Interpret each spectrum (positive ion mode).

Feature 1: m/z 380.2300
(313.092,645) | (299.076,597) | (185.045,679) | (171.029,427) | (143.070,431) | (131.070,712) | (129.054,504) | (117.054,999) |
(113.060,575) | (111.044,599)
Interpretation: Fragments with one fitting formula: 131.070 C6H11O3+, 117.054 C5H9O3+, 113.060 C6H9O2+. tR 8.0 min.

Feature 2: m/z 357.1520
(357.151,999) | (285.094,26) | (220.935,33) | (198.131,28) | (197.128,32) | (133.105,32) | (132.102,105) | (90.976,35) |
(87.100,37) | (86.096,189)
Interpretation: Fragments with one fitting formula: 86.096 C5H12N+. Often a marker: 86.096 (leucine or isoleucine immonium); isomers are possible. tR 8.0 min.

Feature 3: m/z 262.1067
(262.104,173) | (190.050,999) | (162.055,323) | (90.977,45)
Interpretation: Ion formula probably C12H17NNaO4+. Another ion of the same compound would help confirm this. tR 8.0 min.

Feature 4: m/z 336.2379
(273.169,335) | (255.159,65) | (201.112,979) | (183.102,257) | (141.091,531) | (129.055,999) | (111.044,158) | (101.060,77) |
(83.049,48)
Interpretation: Ion formula probably C16H34NO6+. Estimated probability 0.61. tR 8.0 min.
Peak assignments: 273.169 C14H25O5+; 255.159 C14H23O4+; 183.102 C10H15O3+; 141.091 C8H13O2+; 129.055 C6H9O3+; 111.044 C6H7O2+; 101.060 C5H9O2+; 83.049 C5H7O+

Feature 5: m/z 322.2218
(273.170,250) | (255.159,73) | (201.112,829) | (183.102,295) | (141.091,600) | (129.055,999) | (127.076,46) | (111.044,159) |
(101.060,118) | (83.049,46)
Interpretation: Fragments with one fitting formula: 111.044 C6H7O2+, 101.060 C5H9O2+. Tentative formulas, best first: C15H32NO6+ (score 0.33, explains 70%). tR 8.1 min.

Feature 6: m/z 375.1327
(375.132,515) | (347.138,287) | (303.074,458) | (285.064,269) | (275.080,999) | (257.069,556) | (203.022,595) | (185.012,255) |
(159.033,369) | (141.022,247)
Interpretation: Mass differences fit CO to 347.138. Tentative formulas, best first: C14H23N4O6S+ (score 0.15, explains 100%). tR 8.1 min.

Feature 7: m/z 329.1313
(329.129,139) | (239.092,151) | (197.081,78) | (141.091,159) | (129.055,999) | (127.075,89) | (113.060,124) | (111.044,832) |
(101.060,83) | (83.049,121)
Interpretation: Fragments with one fitting formula: 101.060 C5H9O2+, 83.049 C5H7O+. Tentative formulas, best first: C12H22N2NaO7+ (score 0.17, explains 93%). tR 8.1 min.

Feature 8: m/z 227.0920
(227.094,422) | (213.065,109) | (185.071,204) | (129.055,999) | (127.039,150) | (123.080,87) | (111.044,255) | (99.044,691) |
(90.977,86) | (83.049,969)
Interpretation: Tentative formulas, best first: C11H15O5+ (score 0.87, explains 80%). If right, neutral C11H14O5, [M+H]+. Assuming C11H15O5+: assigned ions: 129.055 C6H9O3+, 127.039 C6H7O3+, 123.080 C8H11O+, 111.044 C6H7O2+, 99.044 C5H7O2+, 83.049 C5H7O+. tR 8.1 min.

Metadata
Organism: Serratia plymuthica
Mass spectrometer: Q-Exactive
Preparation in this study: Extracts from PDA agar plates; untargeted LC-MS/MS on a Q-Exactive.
Treatment: monoculture
Medium: PDA agar
Dataset: Fusarium - Serratia Interaction
MassIVE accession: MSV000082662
